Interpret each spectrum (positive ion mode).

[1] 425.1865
116.0695 16.7 "C5H10NO2+"
150.0756 22.5 "C5H12NO4+"
198.0877 14.7
246.1080 15.1
264.1199 100.0
265.1228 18.1
341.1440 51.6
389.1656 46.2
390.1663 12.8
407.1761 14.5
Annotation: Tentative composition C20H29N2O8+. Observed at 162 s.
Candidates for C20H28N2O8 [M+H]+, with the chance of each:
0.17 O=C(CNC(Cc1ccccc1)C(=O)N1CCCC1C(=O)O)C(O)C(O)C(O)CO (in silico)
0.83 something else

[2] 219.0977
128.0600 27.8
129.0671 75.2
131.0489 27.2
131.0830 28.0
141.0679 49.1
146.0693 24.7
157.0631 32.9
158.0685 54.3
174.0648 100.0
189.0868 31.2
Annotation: Neutral losses: CH2O to 189.0868. No formula scored well. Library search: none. Observed at 190 s.

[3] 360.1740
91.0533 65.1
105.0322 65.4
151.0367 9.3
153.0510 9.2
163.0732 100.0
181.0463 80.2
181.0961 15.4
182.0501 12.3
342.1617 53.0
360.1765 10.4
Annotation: Neutral losses: H2O to 342.1617. Formula candidates: C13H27N3NaO7+, score 0.28. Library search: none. Observed at 197 s.

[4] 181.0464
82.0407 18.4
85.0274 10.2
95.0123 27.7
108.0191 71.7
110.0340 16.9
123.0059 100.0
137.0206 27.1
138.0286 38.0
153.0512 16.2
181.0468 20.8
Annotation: Neutral losses: CO to 153.0512. By mass alone: 138.0286 C5H4N3O2+. No formula scored well. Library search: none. Observed at 198 s.

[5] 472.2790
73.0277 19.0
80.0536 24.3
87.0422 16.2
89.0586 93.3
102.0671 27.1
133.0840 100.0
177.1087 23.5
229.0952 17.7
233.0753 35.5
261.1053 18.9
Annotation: By mass alone: 89.0586 C4H9O2+, 73.0277 C3H5O2+. Possible markers: 89.0586 (polyethylene glycol unit). No formula scored well. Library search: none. Observed at 232 s.

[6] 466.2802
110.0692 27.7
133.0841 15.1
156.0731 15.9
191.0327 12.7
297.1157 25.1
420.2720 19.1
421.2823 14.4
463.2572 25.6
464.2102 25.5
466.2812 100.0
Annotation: Neutral losses: CH2O2 to 420.2720. No formula scored well. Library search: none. Observed at 254 s.

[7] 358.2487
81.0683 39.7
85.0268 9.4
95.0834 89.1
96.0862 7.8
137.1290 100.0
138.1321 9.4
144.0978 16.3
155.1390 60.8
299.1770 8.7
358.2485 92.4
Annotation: Tentative composition C19H34NO5+. What was isolated is the M+2 isotope of that ion. Observed at 279 s.

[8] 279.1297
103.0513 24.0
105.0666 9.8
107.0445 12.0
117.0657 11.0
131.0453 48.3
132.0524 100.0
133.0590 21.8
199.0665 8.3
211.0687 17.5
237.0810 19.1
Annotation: Neutral losses: C3H6 to 237.0810, C5H8 to 211.0687. No formula scored well. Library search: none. Observed at 310 s.

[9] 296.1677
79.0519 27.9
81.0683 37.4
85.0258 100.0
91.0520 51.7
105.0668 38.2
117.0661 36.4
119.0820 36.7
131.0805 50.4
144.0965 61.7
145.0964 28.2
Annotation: By mass alone: 145.0964 C6H13N2O2+, 131.0805 C5H11N2O2+. No formula scored well. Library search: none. Observed at 323 s.

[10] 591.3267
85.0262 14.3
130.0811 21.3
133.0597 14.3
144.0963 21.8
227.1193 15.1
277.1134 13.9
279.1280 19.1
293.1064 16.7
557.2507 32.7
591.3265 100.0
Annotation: No formula scored well. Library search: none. Observed at 325 s.

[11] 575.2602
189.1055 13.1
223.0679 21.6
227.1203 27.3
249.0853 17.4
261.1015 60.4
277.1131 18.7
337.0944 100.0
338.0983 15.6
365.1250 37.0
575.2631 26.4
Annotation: Formula candidates: C29H39N2O10+, score 0.50. If right, neutral C29H38N2O10, [M+H]+. Assuming C29H39N2O10+: assigned ions: 365.1250 C18H21O8+, 337.0944 C16H17O8+, 261.1015 C17H13N2O+, 227.1203 C14H15N2O+. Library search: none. Observed at 335 s.

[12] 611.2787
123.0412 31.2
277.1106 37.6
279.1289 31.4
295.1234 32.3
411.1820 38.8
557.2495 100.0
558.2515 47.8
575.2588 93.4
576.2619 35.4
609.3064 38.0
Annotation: Neutral losses: 2 H2O to 575.2588, 3 H2O to 557.2495. No formula scored well. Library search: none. Observed at 335 s.

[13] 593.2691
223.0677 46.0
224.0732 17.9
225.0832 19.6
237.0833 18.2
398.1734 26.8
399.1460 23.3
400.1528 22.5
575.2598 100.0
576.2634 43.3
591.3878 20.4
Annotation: Neutral losses: H2O to 575.2598. Formula candidates: C27H42N2NaO11+, score 0.40; C29H41N2O11+, score 0.08. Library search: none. Observed at 341 s.

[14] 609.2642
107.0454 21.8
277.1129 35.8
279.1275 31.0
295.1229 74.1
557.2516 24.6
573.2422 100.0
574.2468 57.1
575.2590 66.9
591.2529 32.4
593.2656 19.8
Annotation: Neutral losses: H2O to 591.2529, 2 H2O to 573.2422. Formula candidates: C33H41N2O7S+, score 0.18. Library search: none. Observed at 348 s.

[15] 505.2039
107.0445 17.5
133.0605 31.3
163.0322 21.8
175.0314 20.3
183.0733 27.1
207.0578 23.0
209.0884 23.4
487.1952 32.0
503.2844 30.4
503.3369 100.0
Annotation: Neutral losses: H2O to 487.1952. No formula scored well. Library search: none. Observed at 348 s.

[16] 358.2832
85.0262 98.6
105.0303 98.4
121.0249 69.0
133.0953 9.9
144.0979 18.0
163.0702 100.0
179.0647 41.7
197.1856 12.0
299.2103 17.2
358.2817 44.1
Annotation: Neutral losses: C3H9N to 299.2103. No formula scored well. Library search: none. Observed at 357 s.

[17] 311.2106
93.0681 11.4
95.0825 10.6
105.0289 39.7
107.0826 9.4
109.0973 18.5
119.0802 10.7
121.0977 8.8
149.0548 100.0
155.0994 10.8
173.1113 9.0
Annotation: By mass alone: 119.0802 C4H11N2O2+. No formula scored well. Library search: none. Observed at 358 s.

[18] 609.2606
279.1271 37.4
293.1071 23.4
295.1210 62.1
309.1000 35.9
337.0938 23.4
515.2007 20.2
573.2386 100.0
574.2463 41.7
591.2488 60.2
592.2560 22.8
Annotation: Neutral losses: H2O to 591.2488, 2 H2O to 573.2386. Formula candidates: C36H37N2O7+, score 0.20; C24H41N4O14+, score 0.11. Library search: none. Observed at 375 s.

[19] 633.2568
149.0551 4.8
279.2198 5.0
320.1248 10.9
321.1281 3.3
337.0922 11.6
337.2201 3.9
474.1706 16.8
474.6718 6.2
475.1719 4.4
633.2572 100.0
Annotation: Formula candidates: C33H37N4O9+, score 0.10. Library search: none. Observed at 378 s.

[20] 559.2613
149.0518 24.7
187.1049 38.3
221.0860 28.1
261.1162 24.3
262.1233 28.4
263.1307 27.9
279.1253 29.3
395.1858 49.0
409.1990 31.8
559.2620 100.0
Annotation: No formula scored well. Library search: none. Observed at 390 s.

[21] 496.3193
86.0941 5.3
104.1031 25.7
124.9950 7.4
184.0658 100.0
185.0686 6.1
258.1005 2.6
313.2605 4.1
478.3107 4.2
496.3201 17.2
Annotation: Formula candidates: C26H46N3O4S+, score 0.13. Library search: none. Observed at 391 s.

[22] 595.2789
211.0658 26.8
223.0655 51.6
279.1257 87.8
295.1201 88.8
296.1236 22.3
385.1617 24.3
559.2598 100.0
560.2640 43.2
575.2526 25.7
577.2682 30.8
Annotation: Neutral losses: H2O to 577.2682, 2 H2O to 559.2598. Formula candidates: C31H39N4O8+, score 0.11; C36H39N2O6+, score 0.10. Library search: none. Observed at 404 s.

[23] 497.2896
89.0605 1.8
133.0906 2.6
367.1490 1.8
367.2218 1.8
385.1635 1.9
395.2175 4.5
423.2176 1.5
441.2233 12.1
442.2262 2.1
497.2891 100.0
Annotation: By mass alone: 89.0605 C4H9O2+. No formula scored well. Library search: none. Observed at 463 s.

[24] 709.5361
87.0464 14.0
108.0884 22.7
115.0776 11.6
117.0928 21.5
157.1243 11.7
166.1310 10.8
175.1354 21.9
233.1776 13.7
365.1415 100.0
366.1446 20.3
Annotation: By mass alone: 115.0776 C6H11O2+. No formula scored well. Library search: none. Observed at 575 s.

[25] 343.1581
105.0352 100.0 "C7H5O+"
106.0390 7.6
163.0776 83.4 "C10H11O2+"
164.0815 5.4
287.9095 5.7
341.2666 13.1
Annotation: [M+H]+ of C20H22O5; best candidate, uncertain: Di(propylene glycol) dibenzoate, CC(COCC(C)OC(=O)c1ccccc1)OC(=O)c1ccccc1. Likely class: Benzene and substituted derivatives. Observed at 599 s.
Candidates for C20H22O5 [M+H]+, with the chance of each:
0.60 Di(propylene glycol) dibenzoate, CC(COCC(C)OC(=O)c1ccccc1)OC(=O)c1ccccc1
0.11 2-(2-benzoyloxypropoxy)propyl benzoate, CC(COC(=O)c1ccccc1)OCC(C)OC(=O)c1ccccc1
0.10 3-(3-benzoyloxypropoxy)propyl benzoate, O=C(OCCCOCCCOC(=O)c1ccccc1)c1ccccc1
0.09 2-(1-benzoyloxypropan-2-yloxy)propyl benzoate, CC(COC(=O)c1ccccc1)OC(C)COC(=O)c1ccccc1
0.10 something else

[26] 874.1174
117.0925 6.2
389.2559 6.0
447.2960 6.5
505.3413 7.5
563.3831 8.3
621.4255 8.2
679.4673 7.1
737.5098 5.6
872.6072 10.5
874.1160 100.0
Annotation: No formula scored well. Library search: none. Observed at 616 s.

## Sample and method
Source: Homo sapiens
Acquired on: maXis
Preparation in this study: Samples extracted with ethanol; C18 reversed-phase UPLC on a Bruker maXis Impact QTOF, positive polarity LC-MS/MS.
Material: feces
Clinical group: healthy late preterm infant
Method: C18 RP-UPLC maXis Impact positive mode
